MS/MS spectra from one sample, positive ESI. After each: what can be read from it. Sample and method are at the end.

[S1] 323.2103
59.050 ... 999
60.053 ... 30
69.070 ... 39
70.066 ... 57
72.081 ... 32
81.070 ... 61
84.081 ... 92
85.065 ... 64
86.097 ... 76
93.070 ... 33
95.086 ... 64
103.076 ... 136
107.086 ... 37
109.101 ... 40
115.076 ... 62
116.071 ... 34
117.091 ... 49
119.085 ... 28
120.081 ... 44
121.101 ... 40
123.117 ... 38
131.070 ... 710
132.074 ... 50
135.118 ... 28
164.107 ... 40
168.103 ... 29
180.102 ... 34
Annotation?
Small ions: 95.086 C7H11+, 86.097 C5H12N+, 84.081 C5H10N+, 81.070 C6H9+, 70.066 C4H8N+, 59.050 C3H7O+. No formula scored well. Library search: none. tR 178 s.

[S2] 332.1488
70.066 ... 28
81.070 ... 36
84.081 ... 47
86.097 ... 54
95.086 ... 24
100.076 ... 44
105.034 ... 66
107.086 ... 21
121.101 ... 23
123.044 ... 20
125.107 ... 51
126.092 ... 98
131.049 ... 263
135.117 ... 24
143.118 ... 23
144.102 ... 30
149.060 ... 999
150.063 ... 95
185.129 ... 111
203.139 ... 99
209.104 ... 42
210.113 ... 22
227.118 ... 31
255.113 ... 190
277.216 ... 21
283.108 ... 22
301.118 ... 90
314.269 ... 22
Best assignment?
Best ion formula, uncertain: C18H22NO5+. Estimated probability 0.80. tR 178 s.
Peak assignments: 84.081 C5H10N+; 86.097 C5H12N+; 100.076 C5H10NO+; 105.034 C7H5O+; 126.092 C7H12NO+; 131.049 C9H7O+; 149.060 C9H9O2+

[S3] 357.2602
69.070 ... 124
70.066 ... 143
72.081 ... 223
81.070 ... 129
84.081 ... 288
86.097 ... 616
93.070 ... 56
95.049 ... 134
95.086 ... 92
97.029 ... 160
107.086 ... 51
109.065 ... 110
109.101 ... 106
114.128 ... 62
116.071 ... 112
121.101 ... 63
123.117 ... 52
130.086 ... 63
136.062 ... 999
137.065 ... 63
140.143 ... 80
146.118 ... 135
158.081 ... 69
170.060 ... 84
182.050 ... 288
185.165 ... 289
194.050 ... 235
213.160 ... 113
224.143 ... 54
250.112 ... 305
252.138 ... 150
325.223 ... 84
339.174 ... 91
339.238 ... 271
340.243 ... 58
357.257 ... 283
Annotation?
Best ion formula, uncertain: C15H37N2O7+. Another ion of the same compound would help confirm this. Estimated probability 0.72. tR 178 s.
Peak assignments: 69.070 C5H9+; 70.066 C4H8N+; 72.081 C4H10N+; 81.070 C6H9+; 84.081 C5H10N+; 86.097 C5H12N+; 93.070 C7H9+; 95.049 C6H7O+; 95.086 C7H11+; 97.029 C5H5O2+; 107.086 C8H11+; 109.065 C7H9O+; 109.101 C8H13+; 114.128 C7H16N+; 116.071 C5H10NO2+; 121.101 C9H13+; 123.117 C9H15+; 140.143 C9H18N+; 146.118 C7H16NO2+; 158.081 C7H12NO3+; 185.165 C10H21N2O+; 357.257 C15H37N2O7+ (precursor)

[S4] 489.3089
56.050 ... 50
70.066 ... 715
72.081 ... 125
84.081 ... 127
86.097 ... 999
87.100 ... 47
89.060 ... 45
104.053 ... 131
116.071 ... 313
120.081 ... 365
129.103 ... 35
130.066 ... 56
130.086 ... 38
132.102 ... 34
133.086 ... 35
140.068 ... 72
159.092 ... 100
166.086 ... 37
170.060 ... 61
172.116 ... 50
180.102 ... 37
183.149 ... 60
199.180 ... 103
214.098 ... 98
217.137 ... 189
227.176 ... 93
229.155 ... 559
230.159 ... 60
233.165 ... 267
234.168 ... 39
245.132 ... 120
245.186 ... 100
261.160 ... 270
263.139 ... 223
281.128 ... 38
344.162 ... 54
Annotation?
Ion C26H41N4O5+, likely [M+H]+ of C26H40N4O5; structure open. A better scan would help confirm this. Estimated probability 0.90. tR 179 s.
Peak assignments: 56.050 C3H6N+; 70.066 C4H8N+; 72.081 C4H10N+; 84.081 C5H10N+; 86.097 C5H12N+; 116.071 C5H10NO2+; 130.066 C9H8N+; 159.092 C10H11N2+; 170.060 C11H8NO+; 183.149 C10H19N2O+; 199.180 C11H23N2O+; 214.098 C12H12N3O+; 227.176 C12H23N2O2+; 229.155 C11H21N2O3+; 233.165 C14H21N2O+; 245.132 C19H17+; 245.186 C12H25N2O3+; 261.160 C15H21N2O2+; 263.139 C14H19N2O3+; 344.162 C18H22N3O4+

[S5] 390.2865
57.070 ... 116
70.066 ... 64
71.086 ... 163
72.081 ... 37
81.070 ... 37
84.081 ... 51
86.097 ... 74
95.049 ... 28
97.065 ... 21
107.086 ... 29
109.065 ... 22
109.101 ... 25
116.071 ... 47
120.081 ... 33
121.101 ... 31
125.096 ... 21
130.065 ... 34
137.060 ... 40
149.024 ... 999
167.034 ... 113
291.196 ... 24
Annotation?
Best ion formula, uncertain: C20H40NO6+. A better scan would help confirm this. Estimated probability 0.58. tR 179 s.
Peak assignments: 57.070 C4H9+; 71.086 C5H11+; 137.060 C8H9O2+; 149.024 C8H5O3+; 167.034 C8H7O4+

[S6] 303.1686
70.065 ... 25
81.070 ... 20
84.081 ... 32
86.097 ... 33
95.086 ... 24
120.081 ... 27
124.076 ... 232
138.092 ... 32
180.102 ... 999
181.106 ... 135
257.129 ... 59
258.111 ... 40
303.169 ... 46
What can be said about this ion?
Best ion formula, uncertain: C17H23N2O3+. Estimated probability 0.53. tR 180 s.
Peak assignments: 124.076 C7H10NO+; 180.102 C10H14NO2+; 257.129 C15H17N2O2+ (loss of C2H6O); 303.169 C17H23N2O3+ (precursor)

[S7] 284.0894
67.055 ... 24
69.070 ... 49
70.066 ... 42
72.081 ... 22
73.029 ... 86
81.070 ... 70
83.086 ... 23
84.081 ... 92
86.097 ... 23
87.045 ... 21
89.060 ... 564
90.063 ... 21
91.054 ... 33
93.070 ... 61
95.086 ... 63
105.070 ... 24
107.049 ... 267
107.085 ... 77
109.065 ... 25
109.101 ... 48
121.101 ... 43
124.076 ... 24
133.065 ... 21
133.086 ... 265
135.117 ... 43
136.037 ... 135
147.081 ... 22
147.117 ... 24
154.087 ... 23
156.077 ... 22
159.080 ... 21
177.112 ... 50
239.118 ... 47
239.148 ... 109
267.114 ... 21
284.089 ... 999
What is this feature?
Best ion formula, uncertain: C14H15NNaO4+. Estimated probability 0.56. tR 180 s.
Chance of each structure for C14H15NO4 [M+Na]+: O=C(CCc1ccc(O)cc1)N1CCC2OC2C1=O (in silico) (12%); none of these (88%)
Peak assignments: 67.055 C5H7+; 69.070 C5H9+; 70.066 C4H8N+; 73.029 C3H5O2+; 81.070 C6H9+; 83.086 C6H11+; 84.081 C5H10N+; 91.054 C7H7+; 93.070 C7H9+; 95.086 C7H11+; 105.070 C8H9+; 107.049 C7H7O+; 107.085 C8H11+; 109.065 C7H9O+; 109.101 C8H13+; 121.101 C9H13+; 124.076 C7H10NO+; 136.037 C5H7NNaO2+; 147.117 C11H15+; 154.087 C8H12NO2+; 284.089 C14H15NNaO4+ (precursor)

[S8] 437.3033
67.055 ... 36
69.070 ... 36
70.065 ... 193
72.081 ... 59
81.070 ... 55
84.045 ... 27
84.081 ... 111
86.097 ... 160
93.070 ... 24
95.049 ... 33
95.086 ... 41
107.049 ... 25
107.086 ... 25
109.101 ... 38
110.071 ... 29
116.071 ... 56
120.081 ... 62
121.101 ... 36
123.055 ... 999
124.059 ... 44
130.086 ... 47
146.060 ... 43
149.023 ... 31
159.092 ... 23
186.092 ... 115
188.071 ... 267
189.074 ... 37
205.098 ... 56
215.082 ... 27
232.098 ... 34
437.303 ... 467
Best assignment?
Small ions: 116.071 C5H10NO2+, 86.097 C5H12N+, 84.081 C5H10N+, 81.070 C6H9+, 72.081 C4H10N+, 70.065 C4H8N+. Possible markers: 86.097 (leucine or isoleucine immonium), 70.065 (proline immonium). Ranked ion formulas (unconfirmed): C24H41N2O5+ 0.11. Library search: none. tR 181 s.

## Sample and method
Organism or sample type: Mus musculus
Mass spectrometer: Q Exactive
Run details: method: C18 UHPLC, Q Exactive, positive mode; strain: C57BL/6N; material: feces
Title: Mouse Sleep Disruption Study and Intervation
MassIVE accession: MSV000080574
